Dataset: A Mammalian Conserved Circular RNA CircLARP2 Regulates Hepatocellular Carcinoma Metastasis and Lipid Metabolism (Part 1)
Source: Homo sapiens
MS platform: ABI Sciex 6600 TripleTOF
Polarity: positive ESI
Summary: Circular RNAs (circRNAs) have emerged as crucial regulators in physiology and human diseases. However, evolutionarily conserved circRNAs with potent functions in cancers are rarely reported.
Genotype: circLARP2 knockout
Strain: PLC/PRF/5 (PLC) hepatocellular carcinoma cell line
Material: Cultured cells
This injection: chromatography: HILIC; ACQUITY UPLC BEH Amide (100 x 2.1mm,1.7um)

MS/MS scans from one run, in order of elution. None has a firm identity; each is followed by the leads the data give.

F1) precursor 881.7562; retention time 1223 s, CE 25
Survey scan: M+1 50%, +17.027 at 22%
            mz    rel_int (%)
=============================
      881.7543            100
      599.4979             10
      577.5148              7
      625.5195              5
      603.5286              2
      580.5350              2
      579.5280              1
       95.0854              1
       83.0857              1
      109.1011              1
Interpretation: Composition C55H102NaO6+; not identified further. Another ion of the same compound would help confirm this.

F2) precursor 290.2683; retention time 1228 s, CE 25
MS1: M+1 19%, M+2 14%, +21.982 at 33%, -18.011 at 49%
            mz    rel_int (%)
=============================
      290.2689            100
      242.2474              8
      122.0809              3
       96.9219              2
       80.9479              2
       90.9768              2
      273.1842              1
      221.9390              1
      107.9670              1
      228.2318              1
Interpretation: Tentative composition C16H36NO3+.

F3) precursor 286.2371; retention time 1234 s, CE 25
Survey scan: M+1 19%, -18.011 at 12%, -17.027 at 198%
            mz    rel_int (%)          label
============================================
      251.1999            100 C16H27O2+ loss of H2O + NH3
      269.2106             84 C16H29O3+ loss of NH3
       80.9482             23
       90.9769             21
      155.1427             15     C10H19O+
      223.2051             15 C15H27O+ loss of CH5NO2
       82.9453             13
      205.1951             12 C15H25+ loss of CH7NO3
      226.1797             12 C13H24NO2+ loss of C3H8O
      141.1269             12      C9H17O+
Interpretation: C16H32NO3+; most likely C16H28O3 as [M+NH4]+. No structure assigned. Confidence 0.83.

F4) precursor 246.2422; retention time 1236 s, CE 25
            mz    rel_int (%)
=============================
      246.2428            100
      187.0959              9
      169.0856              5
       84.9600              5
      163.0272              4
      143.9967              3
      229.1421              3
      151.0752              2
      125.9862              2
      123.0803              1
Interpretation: Tentative composition C14H32NO2+. This spectrum alone may not be enough to confirm it. The spectrum may be mixed.

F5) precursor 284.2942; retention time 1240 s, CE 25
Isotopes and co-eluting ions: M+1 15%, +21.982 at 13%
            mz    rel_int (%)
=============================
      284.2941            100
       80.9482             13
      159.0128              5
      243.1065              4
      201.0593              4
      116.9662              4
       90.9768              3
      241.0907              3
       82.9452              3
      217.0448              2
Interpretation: Tentative composition C18H38NO+.

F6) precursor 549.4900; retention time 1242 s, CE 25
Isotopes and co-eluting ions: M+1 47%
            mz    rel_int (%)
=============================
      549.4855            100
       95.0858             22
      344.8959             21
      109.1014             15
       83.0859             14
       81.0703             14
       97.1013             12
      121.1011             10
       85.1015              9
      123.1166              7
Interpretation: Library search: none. No formula scored well. Fragments with one fitting formula: 123.1166 C9H15+, 121.1011 C9H13+, 109.1014 C8H13+, 97.1013 C7H13+, 95.0858 C7H11+, 85.1015 C6H13+, 83.0859 C6H11+, 81.0703 C6H9+.

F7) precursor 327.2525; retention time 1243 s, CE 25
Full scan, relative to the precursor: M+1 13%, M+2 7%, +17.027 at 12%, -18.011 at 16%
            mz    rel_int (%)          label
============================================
      327.2533            100    precursor
       95.0859             36       C7H11+
       89.0600             26
       81.0703             25        C6H9+
      271.2256             24
      109.1014             24       C8H13+
      133.0856             23
       80.9482             21
       83.0858             20       C6H11+
       97.1013             19       C7H13+
Interpretation: A weak lead: MG 16:2, C19H34O4, [M+H]+. Confidence 0.62.

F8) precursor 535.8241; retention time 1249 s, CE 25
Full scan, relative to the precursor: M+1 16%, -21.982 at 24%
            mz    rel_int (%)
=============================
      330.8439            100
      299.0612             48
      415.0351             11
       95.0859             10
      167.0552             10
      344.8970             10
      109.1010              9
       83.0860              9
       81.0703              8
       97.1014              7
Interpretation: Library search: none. No formula scored well. Fragments with one fitting formula: 109.1010 C8H13+, 97.1014 C7H13+, 95.0859 C7H11+, 83.0860 C6H11+, 81.0703 C6H9+.

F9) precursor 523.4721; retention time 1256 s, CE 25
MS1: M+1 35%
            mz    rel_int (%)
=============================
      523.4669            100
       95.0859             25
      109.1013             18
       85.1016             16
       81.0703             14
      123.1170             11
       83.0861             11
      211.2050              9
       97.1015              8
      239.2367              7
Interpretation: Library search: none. Ranked ion formulas (unconfirmed): C33H63O4+, score 0.59. If right, neutral C33H62O4, [M+H]+. If C33H63O4+: main product ions: 239.2367 C16H31O+, 211.2050 C14H27O+, 123.1170 C9H15+, 109.1013 C8H13+, 97.1015 C7H13+, 95.0859 C7H11+, 85.1016 C6H13+, 83.0861 C6H11+, 81.0703 C6H9+.

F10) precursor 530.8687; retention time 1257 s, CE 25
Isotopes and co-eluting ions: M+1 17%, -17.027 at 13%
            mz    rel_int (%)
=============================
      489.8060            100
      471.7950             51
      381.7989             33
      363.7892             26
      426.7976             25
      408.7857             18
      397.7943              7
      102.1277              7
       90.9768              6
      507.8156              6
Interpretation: Likely inorganic or metal-containing ion. Confidence 0.80.

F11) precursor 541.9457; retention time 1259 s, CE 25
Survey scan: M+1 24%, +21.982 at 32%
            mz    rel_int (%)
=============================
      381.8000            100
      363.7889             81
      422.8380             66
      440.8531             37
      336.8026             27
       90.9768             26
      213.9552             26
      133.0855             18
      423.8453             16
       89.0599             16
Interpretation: Likely inorganic or metal-containing ion. Confidence 0.80.

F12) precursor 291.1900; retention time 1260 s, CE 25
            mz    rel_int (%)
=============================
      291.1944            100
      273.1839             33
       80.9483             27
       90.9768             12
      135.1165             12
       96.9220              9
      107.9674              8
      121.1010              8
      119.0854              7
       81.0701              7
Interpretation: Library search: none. No formula scored well. Fragments with one fitting formula: 135.1165 C10H15+, 121.1010 C9H13+, 119.0854 C9H11+, 81.0701 C6H9+.

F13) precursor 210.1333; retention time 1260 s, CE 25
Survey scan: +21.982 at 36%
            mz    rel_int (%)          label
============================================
      210.1326            100    precursor
      106.0864             58    C4H12NO2+
      118.0862             13 C5H12NO2+ loss of C3H8O3
      150.0264              9
       88.0761              7     C4H10NO+
      192.1219              5
       82.9452              4
      192.1015              4
       80.9481              3
      149.0227              3
Interpretation: [M+H]+ of C8H19NO5; best candidate, uncertain: bis-tris, OCCN(CCO)C(CO)(CO)CO. Likely class: Organonitrogen compounds. Confidence 0.67.
Possible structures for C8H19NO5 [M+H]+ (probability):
0.67 bis-tris, OCCN(CCO)C(CO)(CO)CO
0.03 OCCN(CCO)CC(O)C(O)CO (in silico)
0.30 other

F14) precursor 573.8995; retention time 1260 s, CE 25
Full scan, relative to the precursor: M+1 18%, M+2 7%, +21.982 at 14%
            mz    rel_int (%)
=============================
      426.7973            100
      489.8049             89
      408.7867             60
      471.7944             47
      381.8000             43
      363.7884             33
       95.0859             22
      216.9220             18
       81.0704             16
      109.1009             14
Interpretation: Likely inorganic or metal-containing ion. This scan alone may not settle the call. Confidence 0.78.

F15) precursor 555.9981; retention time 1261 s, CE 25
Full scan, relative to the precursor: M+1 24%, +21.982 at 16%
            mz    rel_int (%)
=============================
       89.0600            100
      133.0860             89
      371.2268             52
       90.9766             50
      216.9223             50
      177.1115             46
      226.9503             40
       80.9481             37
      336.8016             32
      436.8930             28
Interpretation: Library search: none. No formula scored well. Fragments with one fitting formula: 133.0860 C6H13O3+, 89.0600 C4H9O2+. Possible markers: 133.0860 (polyethylene glycol unit), 89.0600 (polyethylene glycol unit).

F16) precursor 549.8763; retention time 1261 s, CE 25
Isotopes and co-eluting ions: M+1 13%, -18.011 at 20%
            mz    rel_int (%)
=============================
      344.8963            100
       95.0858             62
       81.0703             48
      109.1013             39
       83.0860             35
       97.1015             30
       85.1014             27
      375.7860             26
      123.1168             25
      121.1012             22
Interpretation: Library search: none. No formula scored well. Fragments with one fitting formula: 123.1168 C9H15+, 121.1012 C9H13+, 109.1013 C8H13+, 97.1015 C7H13+, 95.0858 C7H11+, 85.1014 C6H13+, 83.0860 C6H11+, 81.0703 C6H9+.

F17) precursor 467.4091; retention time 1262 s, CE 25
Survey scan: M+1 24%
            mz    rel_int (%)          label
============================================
      467.4123            100    precursor
       95.0858             28       C7H11+
      109.1013             26       C8H13+
       81.0703             17        C6H9+
       85.1017             16       C6H13+
      183.1743             11     C12H23O+
      123.1170             10       C9H15+
       83.0860              9       C6H11+
      211.2051              8     C14H27O+
      155.1428              8     C10H19O+
Interpretation: Tentative composition C29H55O4+. Confidence 0.56.

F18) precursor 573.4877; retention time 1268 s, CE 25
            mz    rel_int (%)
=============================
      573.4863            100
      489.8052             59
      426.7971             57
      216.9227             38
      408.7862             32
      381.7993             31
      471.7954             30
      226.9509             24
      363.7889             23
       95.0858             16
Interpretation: Tentative composition C37H65O4+. This scan alone may not settle the call. Some main peaks are unassigned, so the spectrum may be mixed. The spectrum may be mixed.

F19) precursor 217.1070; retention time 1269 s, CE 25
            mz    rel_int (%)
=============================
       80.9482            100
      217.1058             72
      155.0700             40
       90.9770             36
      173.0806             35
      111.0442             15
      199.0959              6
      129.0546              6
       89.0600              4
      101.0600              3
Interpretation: Composition C10H17O5+; not identified further. This scan alone may not settle the call. The spectrum may be mixed.

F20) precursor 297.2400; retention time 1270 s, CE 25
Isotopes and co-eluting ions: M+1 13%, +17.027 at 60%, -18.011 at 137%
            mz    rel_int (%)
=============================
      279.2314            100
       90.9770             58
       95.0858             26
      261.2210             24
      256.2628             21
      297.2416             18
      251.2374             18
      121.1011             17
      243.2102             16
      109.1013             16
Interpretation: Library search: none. No formula scored well. Neutral losses: H2O to 279.2314, 3 H2O to 243.2102. Fragments with one fitting formula: 95.0858 C7H11+.

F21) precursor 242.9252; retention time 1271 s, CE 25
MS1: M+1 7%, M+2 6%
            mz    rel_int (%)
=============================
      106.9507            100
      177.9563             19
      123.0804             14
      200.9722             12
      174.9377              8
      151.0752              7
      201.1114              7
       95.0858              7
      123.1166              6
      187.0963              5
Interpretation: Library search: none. No formula scored well.

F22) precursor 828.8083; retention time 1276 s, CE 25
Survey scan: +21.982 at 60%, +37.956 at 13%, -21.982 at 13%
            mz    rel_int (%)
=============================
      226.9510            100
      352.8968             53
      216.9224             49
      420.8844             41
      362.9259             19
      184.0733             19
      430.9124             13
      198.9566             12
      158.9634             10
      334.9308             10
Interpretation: Likely salt cluster ion: C11H11O22ClNa13+. Confidence 0.66.

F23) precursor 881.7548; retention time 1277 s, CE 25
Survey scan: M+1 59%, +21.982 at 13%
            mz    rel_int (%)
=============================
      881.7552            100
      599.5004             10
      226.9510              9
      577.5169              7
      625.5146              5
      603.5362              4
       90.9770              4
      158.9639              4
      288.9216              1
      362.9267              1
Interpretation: C55H102NaO6+; most likely C55H102O6 as [M+Na]+. No structure assigned.

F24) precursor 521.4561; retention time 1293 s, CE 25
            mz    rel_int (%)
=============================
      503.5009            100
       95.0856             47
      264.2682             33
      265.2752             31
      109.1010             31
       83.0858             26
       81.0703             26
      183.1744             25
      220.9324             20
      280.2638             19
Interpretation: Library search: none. No formula scored well. Fragments with one fitting formula: 109.1010 C8H13+, 95.0856 C7H11+, 83.0858 C6H11+, 81.0703 C6H9+. The spectrum may be mixed.

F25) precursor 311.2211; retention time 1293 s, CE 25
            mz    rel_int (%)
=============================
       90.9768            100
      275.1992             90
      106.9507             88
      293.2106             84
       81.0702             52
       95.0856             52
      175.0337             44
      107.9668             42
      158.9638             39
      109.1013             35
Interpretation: Tentative composition C18H31O4+. The spectrum may be mixed.

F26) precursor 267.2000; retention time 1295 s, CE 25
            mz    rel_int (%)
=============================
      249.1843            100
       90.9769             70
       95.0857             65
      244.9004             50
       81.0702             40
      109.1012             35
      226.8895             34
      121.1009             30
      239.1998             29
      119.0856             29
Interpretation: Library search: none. No formula scored well.

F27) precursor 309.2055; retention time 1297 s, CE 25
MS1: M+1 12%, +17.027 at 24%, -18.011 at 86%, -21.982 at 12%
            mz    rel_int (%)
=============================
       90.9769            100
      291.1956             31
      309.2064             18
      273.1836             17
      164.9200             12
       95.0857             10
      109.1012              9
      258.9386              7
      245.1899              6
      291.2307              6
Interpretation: Tentative composition C18H29O4+. Another ion of the same compound would help confirm this. Some main peaks are unassigned, so the spectrum may be mixed.

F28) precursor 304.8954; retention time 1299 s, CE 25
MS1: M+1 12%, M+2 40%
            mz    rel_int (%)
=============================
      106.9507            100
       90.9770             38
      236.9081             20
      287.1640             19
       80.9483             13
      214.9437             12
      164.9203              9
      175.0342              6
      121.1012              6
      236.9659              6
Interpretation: Likely inorganic or metal-containing ion. Confidence 0.80.

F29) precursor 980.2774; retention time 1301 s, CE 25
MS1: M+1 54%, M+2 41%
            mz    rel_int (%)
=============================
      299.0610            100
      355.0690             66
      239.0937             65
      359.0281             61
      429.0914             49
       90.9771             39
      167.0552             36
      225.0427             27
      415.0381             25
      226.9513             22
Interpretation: Likely siloxane background ion. Confidence 0.95.

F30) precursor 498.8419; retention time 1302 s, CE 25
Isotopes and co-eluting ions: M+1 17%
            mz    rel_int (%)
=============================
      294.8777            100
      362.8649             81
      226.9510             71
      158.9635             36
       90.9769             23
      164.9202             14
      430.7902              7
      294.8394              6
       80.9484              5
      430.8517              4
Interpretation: Likely inorganic or metal-containing ion. Confidence 0.80.
